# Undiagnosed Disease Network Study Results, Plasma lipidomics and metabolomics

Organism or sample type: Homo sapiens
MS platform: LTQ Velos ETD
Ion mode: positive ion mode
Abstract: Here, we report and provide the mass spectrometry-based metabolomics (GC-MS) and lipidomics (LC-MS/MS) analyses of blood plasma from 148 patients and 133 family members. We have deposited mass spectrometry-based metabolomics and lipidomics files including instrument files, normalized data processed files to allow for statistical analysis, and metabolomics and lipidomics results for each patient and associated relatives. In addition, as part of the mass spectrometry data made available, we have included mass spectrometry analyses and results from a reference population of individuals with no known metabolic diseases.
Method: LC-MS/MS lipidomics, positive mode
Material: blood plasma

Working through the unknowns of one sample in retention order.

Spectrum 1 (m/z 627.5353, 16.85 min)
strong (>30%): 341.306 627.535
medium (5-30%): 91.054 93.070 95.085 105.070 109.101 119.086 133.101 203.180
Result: Best ion formula, uncertain: C41H71O4+.
Fragment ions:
- 91.054 C7H7+
- 93.070 C7H9+
- 95.085 C7H11+
- 105.070 C8H9+
- 109.101 C8H13+
- 119.086 C9H11+
- 133.101 C10H13+
- 203.180 C15H23+
- 341.306 C21H41O3+
- 627.535 C41H71O4+ (precursor)

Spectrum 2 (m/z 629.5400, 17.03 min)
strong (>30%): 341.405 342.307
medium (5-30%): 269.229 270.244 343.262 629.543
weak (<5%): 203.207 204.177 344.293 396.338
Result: Best ion formula, uncertain: C41H71O4+. What was isolated is the M+2 isotope of that ion.

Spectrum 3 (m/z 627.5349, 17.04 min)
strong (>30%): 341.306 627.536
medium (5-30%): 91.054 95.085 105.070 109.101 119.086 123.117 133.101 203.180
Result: Best ion formula, uncertain: C41H71O4+.
Fragment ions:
- 91.054 C7H7+
- 95.085 C7H11+
- 105.070 C8H9+
- 109.101 C8H13+
- 119.086 C9H11+
- 123.117 C9H15+
- 133.101 C10H13+
- 203.180 C15H23+
- 341.306 C21H41O3+
- 627.536 C41H71O4+ (precursor)

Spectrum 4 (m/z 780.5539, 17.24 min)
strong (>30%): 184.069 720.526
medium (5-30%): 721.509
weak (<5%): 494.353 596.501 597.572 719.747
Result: Best ion formula, uncertain: C44H79NO8P+. Some main peaks are unassigned, so the spectrum may be mixed.

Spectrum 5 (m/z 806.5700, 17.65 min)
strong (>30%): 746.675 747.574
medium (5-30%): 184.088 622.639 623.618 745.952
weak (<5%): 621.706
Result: Best ion formula, uncertain: C46H81NO8P+. Some main peaks are unassigned, so the spectrum may be mixed.

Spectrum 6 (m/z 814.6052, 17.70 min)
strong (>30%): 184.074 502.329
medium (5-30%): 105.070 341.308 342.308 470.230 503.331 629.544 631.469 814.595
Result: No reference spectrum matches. No formula scored well. By mass alone: 105.070 C8H9+.

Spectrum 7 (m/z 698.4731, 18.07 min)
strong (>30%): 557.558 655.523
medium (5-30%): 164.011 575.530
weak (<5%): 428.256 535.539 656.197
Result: Composition C36H70NNaO8P+; not identified further. A better scan would help confirm this. Some main peaks are unassigned, so the spectrum may be mixed.

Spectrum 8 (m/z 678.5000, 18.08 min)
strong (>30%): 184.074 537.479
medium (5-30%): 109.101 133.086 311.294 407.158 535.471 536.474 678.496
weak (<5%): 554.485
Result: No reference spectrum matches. No formula scored well. By mass alone: 133.086 C6H13O3+, 109.101 C8H13+.

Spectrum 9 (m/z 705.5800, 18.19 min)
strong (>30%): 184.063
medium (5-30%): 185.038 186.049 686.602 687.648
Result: Best ion formula, uncertain: C40H82O7P+. A better scan would help confirm this.

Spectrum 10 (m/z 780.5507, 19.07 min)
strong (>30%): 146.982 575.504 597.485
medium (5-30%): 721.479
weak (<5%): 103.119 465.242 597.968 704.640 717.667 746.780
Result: Likely formula C42H80NO8P ([M+Na]+, ion C42H80NNaO8P+). Likely class: Glycerophospholipids. Confidence 0.83.
Fragment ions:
- 146.982 C2H5NaO4P+
- 575.504 C37H67O4+
- 721.479 C39H71NaO8P+ (loss of C3H9N)

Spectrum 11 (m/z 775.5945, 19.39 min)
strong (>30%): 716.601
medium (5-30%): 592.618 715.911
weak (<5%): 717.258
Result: Best ion formula, uncertain: C42H84N2O8P+.

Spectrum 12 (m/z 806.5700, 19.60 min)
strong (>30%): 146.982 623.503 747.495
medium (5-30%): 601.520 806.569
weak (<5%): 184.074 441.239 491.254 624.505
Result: Best ion formula, uncertain: C44H82NNaO8P+. Likely class: Glycerophospholipids. Confidence 0.74.
Fragment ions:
- 146.982 C2H5NaO4P+
- 601.520 C39H69O4+
- 747.495 C41H73NaO8P+ (loss of C3H9N)
- 806.569 C44H82NNaO8P+ (precursor)

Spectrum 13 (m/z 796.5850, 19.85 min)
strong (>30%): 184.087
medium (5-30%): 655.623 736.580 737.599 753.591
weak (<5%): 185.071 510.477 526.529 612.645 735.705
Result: Best ion formula, uncertain: C45H83NO8P+. A better scan would help confirm this. Confidence 0.68.
Fragment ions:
- 736.580 C44H81O6P+•

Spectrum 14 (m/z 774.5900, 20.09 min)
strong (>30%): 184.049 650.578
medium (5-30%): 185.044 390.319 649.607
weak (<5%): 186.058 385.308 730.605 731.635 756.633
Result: Best ion formula, uncertain: C46H80NO8+. A better scan would help confirm this. Some main peaks are unassigned, so the spectrum may be mixed.

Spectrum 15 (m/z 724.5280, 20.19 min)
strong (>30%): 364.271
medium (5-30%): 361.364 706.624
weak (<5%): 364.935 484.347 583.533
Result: Best ion formula, uncertain: C41H75NO7P+. A better scan would help confirm this.

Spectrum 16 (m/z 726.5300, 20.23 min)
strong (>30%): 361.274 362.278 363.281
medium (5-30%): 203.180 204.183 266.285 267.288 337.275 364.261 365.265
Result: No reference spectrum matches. No formula scored well.

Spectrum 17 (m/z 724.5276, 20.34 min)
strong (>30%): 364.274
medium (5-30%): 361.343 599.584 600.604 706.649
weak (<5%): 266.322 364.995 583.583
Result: Best ion formula, uncertain: C41H75NO7P+. A better scan would help confirm this. Confidence 0.82.

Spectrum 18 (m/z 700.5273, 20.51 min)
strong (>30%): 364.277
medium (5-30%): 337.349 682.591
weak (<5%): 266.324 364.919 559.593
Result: Best ion formula, uncertain: C39H75NO7P+. Likely class: Glycerophospholipids. Confidence 0.79.

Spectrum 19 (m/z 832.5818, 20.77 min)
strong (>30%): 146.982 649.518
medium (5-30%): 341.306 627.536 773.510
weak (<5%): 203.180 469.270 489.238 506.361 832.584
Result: A weak lead: PC 38:4, C46H84NO8P, [M+Na]+. Confidence 0.50.
Fragment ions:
- 146.982 C2H5NaO4P+
- 341.306 C21H41O3+
- 489.238 C25H39NaO6P+
- 627.536 C41H71O4+
- 773.510 C43H75NaO8P+ (loss of C3H9N)
- 832.584 C46H84NNaO8P+ (precursor)

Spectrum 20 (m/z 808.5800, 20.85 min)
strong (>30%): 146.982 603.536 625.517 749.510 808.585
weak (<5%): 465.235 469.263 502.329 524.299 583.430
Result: Best ion formula, uncertain: C44H84NNaO8P+. Likely class: Glycerophospholipids. Confidence 0.64.
Fragment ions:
- 146.982 C2H5NaO4P+
- 603.536 C39H71O4+
- 749.510 C41H75NaO8P+ (loss of C3H9N)
- 808.585 C44H84NNaO8P+ (precursor)

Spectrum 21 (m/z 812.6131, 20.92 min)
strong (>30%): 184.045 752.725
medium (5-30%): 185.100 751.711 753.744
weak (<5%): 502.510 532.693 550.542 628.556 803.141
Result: Composition C46H87NO8P+; not identified further. A better scan would help confirm this.

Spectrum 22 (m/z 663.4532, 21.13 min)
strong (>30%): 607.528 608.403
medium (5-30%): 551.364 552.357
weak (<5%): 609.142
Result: Composition C42H64O4P+; not identified further. A better scan would help confirm this.

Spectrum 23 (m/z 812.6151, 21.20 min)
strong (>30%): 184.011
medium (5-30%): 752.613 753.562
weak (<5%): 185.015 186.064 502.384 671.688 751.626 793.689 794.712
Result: Best ion formula, uncertain: C46H87NO8P+. A better scan would help confirm this. Some main peaks are unassigned, so the spectrum may be mixed.

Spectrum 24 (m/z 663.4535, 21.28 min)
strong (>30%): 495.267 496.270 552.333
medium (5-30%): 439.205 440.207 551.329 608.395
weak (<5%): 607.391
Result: [M+H]+ of C42H63O4P, probably Tris(2,4-di-tert-butylphenyl)phosphate, CC(C)(C)c1ccc(OP(=O)(Oc2ccc(C(C)(C)C)cc2C(C)(C)C)Oc2ccc(C(C)(C)C)cc2C(C)(C)C)c(C(C)(C)C)c1.

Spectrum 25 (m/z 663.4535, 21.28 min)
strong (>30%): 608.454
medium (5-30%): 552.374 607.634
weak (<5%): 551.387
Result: Composition C42H64O4P+; not identified further. A better scan would help confirm this. Some main peaks are unassigned, so the spectrum may be mixed.

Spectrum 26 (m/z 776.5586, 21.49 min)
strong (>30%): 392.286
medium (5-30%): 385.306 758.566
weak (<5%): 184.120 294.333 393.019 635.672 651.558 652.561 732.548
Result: A weak lead: PE 40:5, C45H80NO8P, [M+H-H2O]+. Confidence 0.57.

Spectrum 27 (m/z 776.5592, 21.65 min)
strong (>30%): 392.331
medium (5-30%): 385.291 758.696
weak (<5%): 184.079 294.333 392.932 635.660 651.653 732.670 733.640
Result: Likely formula C45H78NO7P ([M+H]+, ion C45H79NO7P+). Likely class: Glycerophospholipids. A better scan would help confirm this. Confidence 0.73.
Fragment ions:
- 392.331 C28H42N+

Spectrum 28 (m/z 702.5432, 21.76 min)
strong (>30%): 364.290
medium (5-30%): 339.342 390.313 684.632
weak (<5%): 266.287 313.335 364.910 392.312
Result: A weak lead: PE 34:0, C39H78NO8P, [M+H-H2O]+. Confidence 0.65.
Fragment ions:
- 390.313 C21H45NO3P+

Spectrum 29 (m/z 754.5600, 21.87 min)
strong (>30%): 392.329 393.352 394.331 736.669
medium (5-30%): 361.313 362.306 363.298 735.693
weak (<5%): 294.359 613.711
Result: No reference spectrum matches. Formula candidates: C46H76NO7+ 0.43.

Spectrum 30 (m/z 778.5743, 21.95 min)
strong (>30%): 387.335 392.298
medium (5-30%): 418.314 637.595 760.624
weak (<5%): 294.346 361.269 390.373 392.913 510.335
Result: Best ion formula, uncertain: C45H81NO7P+. A better scan would help confirm this.

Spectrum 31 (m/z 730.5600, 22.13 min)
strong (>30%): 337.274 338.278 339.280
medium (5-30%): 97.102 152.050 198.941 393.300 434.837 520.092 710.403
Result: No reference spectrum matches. No formula scored well. By mass alone: 152.050 C11H6N+, 97.102 C7H13+.

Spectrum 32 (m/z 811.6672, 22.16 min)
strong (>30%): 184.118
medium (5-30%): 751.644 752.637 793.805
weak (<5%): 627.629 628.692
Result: Composition C47H92N2O6P+; not identified further. A better scan would help confirm this. Some main peaks are unassigned, so the spectrum may be mixed.

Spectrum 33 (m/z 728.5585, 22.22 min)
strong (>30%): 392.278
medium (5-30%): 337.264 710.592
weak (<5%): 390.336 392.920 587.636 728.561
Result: Best ion formula, uncertain: C41H79NO7P+.

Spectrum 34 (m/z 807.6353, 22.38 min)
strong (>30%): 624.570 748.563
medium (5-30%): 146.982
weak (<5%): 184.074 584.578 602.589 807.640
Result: A weak lead: SM 40:2;O2, C45H89N2O6P, [M+Na]+. Confidence 0.51.
Fragment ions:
- 146.982 C2H5NaO4P+
- 748.563 C42H80NNaO6P+ (loss of C3H9N)
- 807.640 C45H89N2NaO6P+ (precursor)
